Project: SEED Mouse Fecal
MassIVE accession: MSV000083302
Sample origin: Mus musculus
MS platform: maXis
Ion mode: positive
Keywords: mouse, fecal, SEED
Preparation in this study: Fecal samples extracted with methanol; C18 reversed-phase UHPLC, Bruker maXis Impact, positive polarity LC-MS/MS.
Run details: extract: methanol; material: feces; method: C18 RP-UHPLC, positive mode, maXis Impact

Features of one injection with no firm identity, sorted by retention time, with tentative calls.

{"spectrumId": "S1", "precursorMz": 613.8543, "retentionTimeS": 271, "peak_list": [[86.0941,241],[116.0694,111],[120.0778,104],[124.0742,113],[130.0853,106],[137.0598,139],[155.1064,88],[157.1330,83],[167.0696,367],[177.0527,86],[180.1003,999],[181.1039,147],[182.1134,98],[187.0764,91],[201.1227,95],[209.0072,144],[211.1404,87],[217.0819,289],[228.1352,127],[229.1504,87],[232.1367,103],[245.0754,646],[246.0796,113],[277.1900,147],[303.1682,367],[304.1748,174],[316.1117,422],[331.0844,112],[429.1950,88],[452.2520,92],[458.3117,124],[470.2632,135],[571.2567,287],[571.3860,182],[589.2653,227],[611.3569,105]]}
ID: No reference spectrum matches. Formula: undetermined. By mass alone: 116.0694 C5H10NO2+, 86.0941 C5H12N+. Often a marker: 86.0941 (leucine or isoleucine immonium); isomers are possible.

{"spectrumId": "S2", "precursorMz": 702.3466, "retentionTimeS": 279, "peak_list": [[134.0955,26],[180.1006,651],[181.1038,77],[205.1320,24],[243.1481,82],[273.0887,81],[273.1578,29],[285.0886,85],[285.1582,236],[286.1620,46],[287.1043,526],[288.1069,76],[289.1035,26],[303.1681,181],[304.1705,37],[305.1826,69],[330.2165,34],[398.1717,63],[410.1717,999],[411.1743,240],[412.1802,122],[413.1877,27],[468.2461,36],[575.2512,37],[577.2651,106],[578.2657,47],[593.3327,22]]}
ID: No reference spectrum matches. Formula candidates: C37H52NO12+ 0.15.

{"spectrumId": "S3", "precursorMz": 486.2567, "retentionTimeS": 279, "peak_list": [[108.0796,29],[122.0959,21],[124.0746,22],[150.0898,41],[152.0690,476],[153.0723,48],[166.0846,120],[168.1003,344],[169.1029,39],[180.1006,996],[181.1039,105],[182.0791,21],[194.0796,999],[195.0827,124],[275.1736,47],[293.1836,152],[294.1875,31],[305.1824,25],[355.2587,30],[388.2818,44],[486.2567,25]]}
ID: Likely formula C26H35N3O6 ([M+H]+, ion C26H36N3O6+). Confidence 0.80.
Structure candidates for C26H35N3O6 [M+H]+, most likely first: 0.12 CCC1C(=O)NC(Cc2[nH]c(Cc3[nH]c(C=O)c(C)c3CCC(=O)O)c(CCC(=O)O)c2C)C1C (in silico); 0.88 something else
Fragment ions: 486.2567 C26H36N3O6+ (precursor); 293.1836 C16H25N2O3+; 275.1736 C16H23N2O2+; 194.0796 C10H12NO3+; 180.1006 C10H14NO2+; 168.1003 C9H14NO2+; 166.0846 C9H12NO2+; 152.0690 C8H10NO2+; 150.0898 C9H12NO+
